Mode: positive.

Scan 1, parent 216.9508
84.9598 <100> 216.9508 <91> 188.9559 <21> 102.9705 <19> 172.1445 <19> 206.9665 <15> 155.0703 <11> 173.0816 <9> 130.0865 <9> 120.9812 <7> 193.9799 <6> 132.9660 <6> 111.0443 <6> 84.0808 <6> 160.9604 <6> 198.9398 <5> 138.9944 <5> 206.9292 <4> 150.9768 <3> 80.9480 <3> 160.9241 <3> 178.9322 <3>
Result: Likely inorganic or metal-containing ion. (p = 0.80).

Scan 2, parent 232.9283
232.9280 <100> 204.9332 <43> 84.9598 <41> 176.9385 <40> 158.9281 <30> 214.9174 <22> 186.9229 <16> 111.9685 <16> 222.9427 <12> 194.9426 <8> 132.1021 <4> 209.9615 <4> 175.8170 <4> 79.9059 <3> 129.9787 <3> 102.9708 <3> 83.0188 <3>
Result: Likely inorganic or metal-containing ion. (p = 0.80).

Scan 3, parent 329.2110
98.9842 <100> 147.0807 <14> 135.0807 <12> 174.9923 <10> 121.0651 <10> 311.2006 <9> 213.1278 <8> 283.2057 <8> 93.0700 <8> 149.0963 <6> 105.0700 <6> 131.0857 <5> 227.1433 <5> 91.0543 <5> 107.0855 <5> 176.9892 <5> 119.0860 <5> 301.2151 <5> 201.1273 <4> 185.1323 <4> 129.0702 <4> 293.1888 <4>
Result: Fragment formulas: 147.0807 C10H11O+, 135.0807 C9H11O+. Tentative composition C21H29O3+. Some main peaks are unassigned, so the spectrum may be mixed.

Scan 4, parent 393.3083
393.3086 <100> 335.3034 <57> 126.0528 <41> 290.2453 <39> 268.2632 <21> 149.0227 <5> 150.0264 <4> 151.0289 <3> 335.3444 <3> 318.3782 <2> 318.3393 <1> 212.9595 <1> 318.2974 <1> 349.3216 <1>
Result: Assigned ions: 335.3034 C19H40N2NaO+, 290.2453 C17H33NNaO+, 268.2632 C17H34NO+, 126.0528 C4H9NNaO2+. [M+Na]+ of C21H42N2O3; probably Myristamidopropyl betaine, CCCCCCCCCCCCCC(=O)NCCC[N+](C)(C)CC(=O)[O-] or a near isomer. Likely class: Carboxylic acids and derivatives. (p = 0.74).
Possible structures for C21H42N2O3 [M+Na]+ (probability): Myristamidopropyl betaine, CCCCCCCCCCCCCC(=O)NCCC[N+](C)(C)CC(=O)[O-] 74%; other 26%

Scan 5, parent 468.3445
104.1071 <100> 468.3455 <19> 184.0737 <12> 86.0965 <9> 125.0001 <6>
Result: Probably LPC O-15:0, C23H50NO6P, as [M+H]+. (p = 0.83).

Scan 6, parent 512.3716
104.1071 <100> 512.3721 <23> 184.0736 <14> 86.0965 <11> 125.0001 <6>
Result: Tentatively 1-O-(2-methoxyhexadecyl)-glycerol-3-phosphocholine, CCCCCCCCCCCCCCC(COCC(O)COP(=O)([O-])OCC[N+](C)(C)C)OC or a related isomer (C25H54NO7P, [M+H]+). (p = 0.52).
Possible structures for C25H54NO7P [M+H]+ (probability): 1-O-(2-methoxyhexadecyl)-glycerol-3-phosphocholine, CCCCCCCCCCCCCCC(COCC(O)COP(=O)([O-])OCC[N+](C)(C)C)OC 41%; other 59%

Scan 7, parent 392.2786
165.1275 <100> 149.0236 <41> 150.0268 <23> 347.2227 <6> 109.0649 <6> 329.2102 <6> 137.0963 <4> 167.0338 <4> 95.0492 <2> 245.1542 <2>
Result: Small ions: 165.1275 C11H17O+, 109.0649 C7H9O+. Candidate ion formulas, none certain: C23H38NO4+ (score 0.43, explains 72%). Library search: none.

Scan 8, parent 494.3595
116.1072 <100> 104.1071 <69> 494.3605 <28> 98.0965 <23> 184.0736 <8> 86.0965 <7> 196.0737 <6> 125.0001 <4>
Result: Fragments: 196.0737 C6H15NO4P+, 184.0736 C5H15NO4P+, 116.1072 C6H14NO+, 104.1071 C5H14NO+, 98.0965 C6H12N+, 86.0965 C5H12N+. Tentative composition C25H53NO6P+. Likely class: Glycerophospholipids. (p = 0.81).

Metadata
Acquired on: Q Exactive
Preparation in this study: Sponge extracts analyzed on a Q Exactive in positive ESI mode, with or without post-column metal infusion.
Material: sponge extract
Method: positive mode, V/Ca/Mg infusion
Data set: 06102022 QE pos-mode
